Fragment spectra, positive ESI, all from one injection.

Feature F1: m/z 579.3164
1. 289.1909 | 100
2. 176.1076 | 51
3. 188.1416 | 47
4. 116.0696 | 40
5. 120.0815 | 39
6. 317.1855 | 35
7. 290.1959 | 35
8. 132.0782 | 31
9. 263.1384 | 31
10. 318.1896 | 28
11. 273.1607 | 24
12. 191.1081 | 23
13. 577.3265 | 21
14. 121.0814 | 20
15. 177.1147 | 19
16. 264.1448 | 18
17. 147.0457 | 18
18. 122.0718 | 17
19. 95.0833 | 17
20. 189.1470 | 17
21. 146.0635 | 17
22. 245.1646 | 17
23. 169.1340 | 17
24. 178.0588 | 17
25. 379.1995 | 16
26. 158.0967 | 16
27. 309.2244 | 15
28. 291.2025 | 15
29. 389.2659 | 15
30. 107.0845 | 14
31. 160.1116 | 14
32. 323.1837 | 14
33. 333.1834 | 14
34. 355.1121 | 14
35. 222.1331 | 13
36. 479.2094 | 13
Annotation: Fragments with one fitting formula: 169.1340 C9H17N2O+, 160.1116 C11H14N+, 158.0967 C11H12N+, 120.0815 C8H10N+, 116.0696 C5H10NO2+. Possible markers: 120.0815 (phenylalanine immonium). Observed at 5.2 min.

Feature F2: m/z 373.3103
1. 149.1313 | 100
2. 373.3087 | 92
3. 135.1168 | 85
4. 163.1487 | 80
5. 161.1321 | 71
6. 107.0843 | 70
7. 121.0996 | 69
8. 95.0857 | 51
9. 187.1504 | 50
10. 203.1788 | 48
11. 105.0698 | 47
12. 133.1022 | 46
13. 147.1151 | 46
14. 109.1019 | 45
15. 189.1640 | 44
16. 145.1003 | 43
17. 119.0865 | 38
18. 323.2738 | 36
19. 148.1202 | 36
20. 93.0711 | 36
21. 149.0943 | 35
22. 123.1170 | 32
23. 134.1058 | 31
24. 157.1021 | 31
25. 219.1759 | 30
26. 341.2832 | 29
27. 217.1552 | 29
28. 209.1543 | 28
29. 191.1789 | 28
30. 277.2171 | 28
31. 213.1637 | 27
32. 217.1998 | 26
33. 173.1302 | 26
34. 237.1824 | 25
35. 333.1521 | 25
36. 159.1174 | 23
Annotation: Ion formula C25H41O2+; adduct and structure open. Observed at 8.1 min.

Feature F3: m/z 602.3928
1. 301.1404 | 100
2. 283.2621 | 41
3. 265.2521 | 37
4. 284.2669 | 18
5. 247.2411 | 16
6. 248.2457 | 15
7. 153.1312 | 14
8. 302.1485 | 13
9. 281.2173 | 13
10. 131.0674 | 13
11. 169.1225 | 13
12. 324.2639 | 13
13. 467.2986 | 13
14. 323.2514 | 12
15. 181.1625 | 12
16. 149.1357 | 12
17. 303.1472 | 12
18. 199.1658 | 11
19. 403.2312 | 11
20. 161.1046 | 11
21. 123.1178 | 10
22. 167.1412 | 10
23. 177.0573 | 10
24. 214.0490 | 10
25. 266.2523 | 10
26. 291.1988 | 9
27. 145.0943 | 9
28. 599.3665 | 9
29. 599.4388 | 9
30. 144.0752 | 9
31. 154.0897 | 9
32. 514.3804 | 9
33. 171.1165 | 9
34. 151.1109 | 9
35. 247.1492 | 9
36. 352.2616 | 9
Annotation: Fragments with one fitting formula: 171.1165 C13H15+, 169.1225 C10H17O2+. Observed at 7.2 min.

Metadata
Species: Mus musculus
MS platform: maXis
Study design: Fecal metabolomics of young male mice given human milk oligosaccharides or related oligosaccharides (2FL, 3SL, 6SL, GOS, pooled HMO) in drinking water. Feces were sampled before, during and after treatment to follow the metabolic effect over time.
Run details: material: feces; treatment stage: Post-treatment; time: day after treatment: d15; method: C18 reverse phase, positive ESI LC-MS/MS; treatment: drinking water only (control)
Tags: Metabolomics
